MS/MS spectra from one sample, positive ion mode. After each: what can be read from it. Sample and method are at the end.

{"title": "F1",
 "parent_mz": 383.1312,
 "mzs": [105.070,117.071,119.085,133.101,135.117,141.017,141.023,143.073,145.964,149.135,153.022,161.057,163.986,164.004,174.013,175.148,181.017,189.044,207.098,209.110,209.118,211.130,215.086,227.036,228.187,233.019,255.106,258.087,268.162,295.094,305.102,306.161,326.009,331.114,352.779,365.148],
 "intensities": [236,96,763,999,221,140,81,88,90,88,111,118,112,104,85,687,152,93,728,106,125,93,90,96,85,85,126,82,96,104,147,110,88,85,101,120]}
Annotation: Neutral losses: C6H8O6 to 207.098. Low-mass fragments fit 117.071 C9H9+, 105.070 C8H9+. Formula: undetermined. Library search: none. Retention 2.9 min. Energy setting: 15.

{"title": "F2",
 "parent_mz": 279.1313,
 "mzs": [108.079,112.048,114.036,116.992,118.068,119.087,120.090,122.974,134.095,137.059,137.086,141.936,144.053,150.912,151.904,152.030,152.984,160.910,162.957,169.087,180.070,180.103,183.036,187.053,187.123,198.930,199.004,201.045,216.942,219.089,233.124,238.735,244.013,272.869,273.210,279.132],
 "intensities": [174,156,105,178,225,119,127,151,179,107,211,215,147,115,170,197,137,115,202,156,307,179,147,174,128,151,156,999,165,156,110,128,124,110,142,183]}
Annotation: Ion formula probably C12H20N2NaO4+. This scan alone may not settle the call. Some main peaks are unassigned, so the spectrum may be mixed. Retention 2.9 min. Energy setting: 15.

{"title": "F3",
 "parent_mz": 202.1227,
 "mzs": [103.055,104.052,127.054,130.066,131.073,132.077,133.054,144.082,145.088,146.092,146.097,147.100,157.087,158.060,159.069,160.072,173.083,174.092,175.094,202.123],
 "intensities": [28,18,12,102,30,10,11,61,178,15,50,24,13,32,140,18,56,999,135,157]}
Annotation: [M+H]+ of C13H15NO; best candidate, uncertain: 6-ethoxy-2,4-dimethylquinoline, CCOc1ccc2nc(C)cc(C)c2c1. Retention 3.0 min. Energy setting: 15.
Peak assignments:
m/z 202.123 C13H16NO+ (precursor)
m/z 174.092 C11H12NO+
m/z 146.097 C10H12N+
m/z 144.082 C10H10N+
m/z 130.066 C9H8N+
Possible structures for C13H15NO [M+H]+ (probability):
6-ethoxy-2,4-dimethylquinoline, CCOc1ccc2nc(C)cc(C)c2c1, p=67%
none of these, p=33%

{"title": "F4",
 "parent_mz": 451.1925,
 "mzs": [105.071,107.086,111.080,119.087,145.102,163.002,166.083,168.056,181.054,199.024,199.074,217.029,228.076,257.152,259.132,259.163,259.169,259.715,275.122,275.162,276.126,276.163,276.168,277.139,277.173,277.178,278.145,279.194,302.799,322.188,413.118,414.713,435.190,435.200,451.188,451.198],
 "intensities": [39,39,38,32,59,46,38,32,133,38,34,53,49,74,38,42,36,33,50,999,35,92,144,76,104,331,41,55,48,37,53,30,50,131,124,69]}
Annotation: Ion formula probably C21H32NaO9+. Retention 3.0 min. Energy setting: 15.
Peak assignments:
m/z 451.198 C21H32NaO9+ (precursor)
m/z 275.162 C15H24NaO3+
m/z 145.102 C11H13+

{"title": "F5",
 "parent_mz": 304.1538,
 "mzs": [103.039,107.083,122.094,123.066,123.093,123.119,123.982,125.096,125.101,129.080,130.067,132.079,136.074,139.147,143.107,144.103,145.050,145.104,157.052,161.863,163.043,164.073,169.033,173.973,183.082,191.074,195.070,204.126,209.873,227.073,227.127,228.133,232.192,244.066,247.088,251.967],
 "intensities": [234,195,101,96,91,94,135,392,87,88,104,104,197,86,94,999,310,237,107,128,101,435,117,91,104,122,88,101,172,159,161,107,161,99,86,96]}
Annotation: Ion formula probably C17H22NO4+. Retention 3.1 min. Energy setting: 15.
Peak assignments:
m/z 227.127 C12H19O4+
m/z 183.082 C13H11O+
m/z 145.050 C6H9O4+
m/z 144.103 C7H14NO2+
m/z 143.107 C8H15O2+
m/z 125.096 C8H13O+
m/z 123.066 C4H11O4+
m/z 103.039 C4H7O3+

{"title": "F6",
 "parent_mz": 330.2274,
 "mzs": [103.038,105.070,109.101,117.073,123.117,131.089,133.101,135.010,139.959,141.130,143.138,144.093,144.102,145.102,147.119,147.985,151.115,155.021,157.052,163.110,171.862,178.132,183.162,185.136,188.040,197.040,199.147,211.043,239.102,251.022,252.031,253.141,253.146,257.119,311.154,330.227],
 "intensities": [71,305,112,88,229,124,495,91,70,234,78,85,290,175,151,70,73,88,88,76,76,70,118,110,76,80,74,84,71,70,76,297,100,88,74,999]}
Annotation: The ion is C17H32NO5+. Another ion of the same compound would help confirm this. Retention 3.1 min. Energy setting: 15.

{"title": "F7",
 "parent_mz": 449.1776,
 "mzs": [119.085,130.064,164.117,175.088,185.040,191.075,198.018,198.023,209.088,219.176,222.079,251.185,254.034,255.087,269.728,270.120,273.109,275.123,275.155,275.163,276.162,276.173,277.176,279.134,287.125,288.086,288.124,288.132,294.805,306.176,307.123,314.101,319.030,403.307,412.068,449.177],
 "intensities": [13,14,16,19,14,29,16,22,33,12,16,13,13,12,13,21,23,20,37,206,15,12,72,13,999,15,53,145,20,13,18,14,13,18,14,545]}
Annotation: Ion formula probably C21H30NaO9+. Retention 3.2 min. Energy setting: 15.
Peak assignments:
m/z 449.177 C21H30NaO9+ (precursor)
m/z 287.125 C15H20NaO4+
m/z 277.176 C15H26NaO3+

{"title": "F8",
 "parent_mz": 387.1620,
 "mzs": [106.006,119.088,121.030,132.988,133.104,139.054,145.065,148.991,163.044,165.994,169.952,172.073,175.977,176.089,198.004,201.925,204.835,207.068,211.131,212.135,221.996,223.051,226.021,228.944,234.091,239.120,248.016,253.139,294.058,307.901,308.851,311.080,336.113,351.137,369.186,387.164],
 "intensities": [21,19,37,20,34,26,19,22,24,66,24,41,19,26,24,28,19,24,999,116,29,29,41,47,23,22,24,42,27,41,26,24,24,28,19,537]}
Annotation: Likely formula C16H28O9 ([M+Na]+, ion C16H28NaO9+). This scan alone may not settle the call. Retention 3.2 min. Energy setting: 15.
Peak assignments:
m/z 387.164 C16H28NaO9+ (precursor)
m/z 211.131 C10H20NaO3+

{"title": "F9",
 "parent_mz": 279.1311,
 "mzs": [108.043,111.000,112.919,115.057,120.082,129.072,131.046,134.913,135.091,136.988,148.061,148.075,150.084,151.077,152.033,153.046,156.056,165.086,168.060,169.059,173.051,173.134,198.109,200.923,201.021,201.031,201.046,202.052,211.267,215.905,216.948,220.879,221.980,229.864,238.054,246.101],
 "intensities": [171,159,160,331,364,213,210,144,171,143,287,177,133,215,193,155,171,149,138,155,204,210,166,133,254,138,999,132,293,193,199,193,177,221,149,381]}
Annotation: Low-mass fragments fit 120.082 C8H10N+. Often a marker: 120.082 (phenylalanine immonium); isomers are possible. Formula: undetermined. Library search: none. Retention 3.3 min. Energy setting: 15.

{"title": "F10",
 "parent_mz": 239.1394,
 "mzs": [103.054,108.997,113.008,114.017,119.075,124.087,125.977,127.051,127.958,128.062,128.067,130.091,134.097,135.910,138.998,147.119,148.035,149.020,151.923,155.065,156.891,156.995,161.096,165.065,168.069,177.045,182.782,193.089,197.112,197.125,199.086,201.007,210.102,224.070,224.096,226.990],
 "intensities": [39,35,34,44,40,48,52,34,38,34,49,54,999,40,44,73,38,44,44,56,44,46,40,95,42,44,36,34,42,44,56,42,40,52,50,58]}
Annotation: Likely formula C12H18N2O3 ([M+H]+, ion C12H19N2O3+). This scan alone may not settle the call. Retention 3.3 min. Energy setting: 15.
Peak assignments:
m/z 165.065 C8H9N2O2+
m/z 134.097 C9H12N+
Possible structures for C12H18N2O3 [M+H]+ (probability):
CC(=O)NC(CCCCn1cccc1)C(=O)O (in silico), p=19%
none of these, p=81%

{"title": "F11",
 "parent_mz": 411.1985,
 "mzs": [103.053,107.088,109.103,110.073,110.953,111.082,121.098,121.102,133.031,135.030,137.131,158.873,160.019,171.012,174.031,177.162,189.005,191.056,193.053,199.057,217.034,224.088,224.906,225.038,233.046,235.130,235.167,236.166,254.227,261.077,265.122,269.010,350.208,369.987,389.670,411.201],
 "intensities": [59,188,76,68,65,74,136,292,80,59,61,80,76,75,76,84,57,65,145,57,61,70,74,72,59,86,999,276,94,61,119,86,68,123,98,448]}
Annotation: Neutral losses: C6H8O6 to 235.167. Low-mass fragments fit 121.102 C9H13+, 111.082 C7H11O+. Formula: undetermined. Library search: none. Retention 3.4 min. Energy setting: 15.

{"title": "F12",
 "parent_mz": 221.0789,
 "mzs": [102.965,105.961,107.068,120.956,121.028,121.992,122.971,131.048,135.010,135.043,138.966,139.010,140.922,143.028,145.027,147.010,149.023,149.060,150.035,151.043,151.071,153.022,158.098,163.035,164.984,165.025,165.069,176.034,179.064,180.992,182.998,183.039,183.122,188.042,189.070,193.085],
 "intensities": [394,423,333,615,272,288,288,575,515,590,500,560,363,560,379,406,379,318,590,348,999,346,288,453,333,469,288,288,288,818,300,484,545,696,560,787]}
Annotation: Neutral losses: CO to 193.085. Formula: undetermined. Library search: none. Retention 3.4 min. Energy setting: 15.

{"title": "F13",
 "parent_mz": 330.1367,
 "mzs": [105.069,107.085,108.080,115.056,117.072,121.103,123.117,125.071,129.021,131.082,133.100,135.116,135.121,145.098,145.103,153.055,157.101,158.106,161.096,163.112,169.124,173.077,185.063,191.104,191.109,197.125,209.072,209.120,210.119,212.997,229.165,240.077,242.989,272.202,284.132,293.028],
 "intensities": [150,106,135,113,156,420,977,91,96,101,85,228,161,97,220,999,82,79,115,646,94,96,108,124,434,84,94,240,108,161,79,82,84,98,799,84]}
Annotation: Ion formula probably C15H24NO5S+. The spectrum may be mixed. Retention 3.5 min. Energy setting: 15.
Peak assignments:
m/z 284.132 C14H22NO3S+
m/z 209.120 C9H21O3S+
m/z 191.109 C9H19O2S+
m/z 185.063 C9H13O2S+
m/z 169.124 C10H17O2+
m/z 163.112 C11H15O+
m/z 161.096 C11H13O+
m/z 157.101 C12H13+
m/z 153.055 C8H9O3+
m/z 123.117 C9H15+
m/z 108.080 C7H10N+
m/z 107.085 C8H11+
m/z 105.069 C8H9+
Possible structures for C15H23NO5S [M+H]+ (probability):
CC1(C)C2CCC1(CS(=O)(=O)N1CCCC1C(=O)O)C(=O)C2, p=21%
none of these, p=79%

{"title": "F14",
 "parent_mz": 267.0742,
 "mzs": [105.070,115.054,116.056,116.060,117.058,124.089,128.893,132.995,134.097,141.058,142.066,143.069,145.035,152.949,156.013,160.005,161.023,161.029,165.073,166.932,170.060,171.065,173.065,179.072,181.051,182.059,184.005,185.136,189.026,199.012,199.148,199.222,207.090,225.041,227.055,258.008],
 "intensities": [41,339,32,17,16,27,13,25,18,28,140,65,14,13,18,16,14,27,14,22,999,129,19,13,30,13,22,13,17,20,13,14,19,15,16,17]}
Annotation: Ion formula probably C13H12N2NaO3+. Retention 3.5 min. Energy setting: 15.
Peak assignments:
m/z 170.060 C11H8NO+
m/z 142.066 C10H8N+
m/z 115.054 C9H7+
m/z 105.070 C8H9+
Possible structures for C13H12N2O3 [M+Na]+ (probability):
2-[3-(1H-indol-2-yl)prop-2-enoylamino]acetic acid, O=C(O)CNC(=O)C=Cc1cc2ccccc2[nH]1, p=15%
Indolyl-3-acryloylglycine, O=C(O)CNC(=O)C=Cc1c[nH]c2ccccc12, p=5%
none of these, p=80%

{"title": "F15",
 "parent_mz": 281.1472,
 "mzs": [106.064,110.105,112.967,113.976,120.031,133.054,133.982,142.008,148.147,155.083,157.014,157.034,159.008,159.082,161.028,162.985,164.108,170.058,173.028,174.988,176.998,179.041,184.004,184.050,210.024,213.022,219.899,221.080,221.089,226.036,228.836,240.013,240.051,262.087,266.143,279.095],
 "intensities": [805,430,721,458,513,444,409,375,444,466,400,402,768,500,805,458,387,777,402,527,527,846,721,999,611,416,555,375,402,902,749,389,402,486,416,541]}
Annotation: Ion formula probably C12H22N2NaO4+. Another ion of the same compound would help confirm this. Some main peaks are unassigned, so the spectrum may be mixed. Retention 3.5 min. Energy setting: 15.

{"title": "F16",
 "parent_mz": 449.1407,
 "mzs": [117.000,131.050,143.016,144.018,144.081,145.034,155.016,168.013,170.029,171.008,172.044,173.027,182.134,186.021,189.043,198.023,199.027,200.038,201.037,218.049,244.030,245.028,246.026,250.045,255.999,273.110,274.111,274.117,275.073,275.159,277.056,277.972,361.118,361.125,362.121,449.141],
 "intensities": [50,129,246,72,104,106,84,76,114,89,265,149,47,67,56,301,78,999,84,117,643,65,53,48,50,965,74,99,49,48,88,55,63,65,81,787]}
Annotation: Ion formula probably C20H26NaO10+. This scan alone may not settle the call. Retention 3.7 min. Energy setting: 15.

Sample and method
Instrument: Waters SYNAPT G2-S
